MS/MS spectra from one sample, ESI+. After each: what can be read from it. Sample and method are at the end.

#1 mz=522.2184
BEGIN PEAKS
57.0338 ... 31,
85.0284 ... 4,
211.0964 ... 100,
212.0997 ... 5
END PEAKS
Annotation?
Ion formula probably C22H36NO13+. Confidence 0.53. Retention 2.9 min.
Peak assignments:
  211.0964 C11H15O4+
  85.0284 C4H5O2+
  57.0338 C3H5O+

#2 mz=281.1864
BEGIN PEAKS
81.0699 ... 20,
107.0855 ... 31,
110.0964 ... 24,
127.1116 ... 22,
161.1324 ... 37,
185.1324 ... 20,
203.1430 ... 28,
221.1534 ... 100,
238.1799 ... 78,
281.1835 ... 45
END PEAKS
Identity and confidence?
Ranked ion formulas (unconfirmed): C15H25N2O3+ (score 0.71, explains 89%). If C15H25N2O3+: assigned ions: 238.1799 C14H24NO2+, 221.1534 C14H21O2+, 203.1430 C14H19O+, 185.1324 C14H17+, 161.1324 C12H17+, 127.1116 C8H15O+, 110.0964 C7H12N+, 107.0855 C8H11+, 81.0699 C6H9+. Mass differences fit HNCO to 238.1799. Retention 4.2 min.

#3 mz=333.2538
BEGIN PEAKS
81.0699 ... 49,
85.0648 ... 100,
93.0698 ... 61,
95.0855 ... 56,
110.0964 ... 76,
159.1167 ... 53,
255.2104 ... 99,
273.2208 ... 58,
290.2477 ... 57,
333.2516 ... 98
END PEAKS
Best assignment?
Ranked ion formulas (unconfirmed): C20H33N2O2+ (score 0.70, explains 100%). If right, neutral C20H32N2O2, [M+H]+. If C20H33N2O2+: fragments: 290.2477 C19H32NO+, 273.2208 C19H29O+, 255.2104 C19H27+, 159.1167 C12H15+, 110.0964 C7H12N+, 95.0855 C7H11+, 93.0698 C7H9+, 85.0648 C5H9O+, 81.0699 C6H9+. Mass differences fit HNCO to 290.2477. Retention 5.7 min.

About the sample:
Source given for the study: built environment
Mass spectrometer: Q Exactive
Run details: surface location: MensRestroom_DoorHandle; method: C18 positive ESI Q Exactive Plus; extract: 50% ethanol; material: metal surface swab; setting: teaching building
Data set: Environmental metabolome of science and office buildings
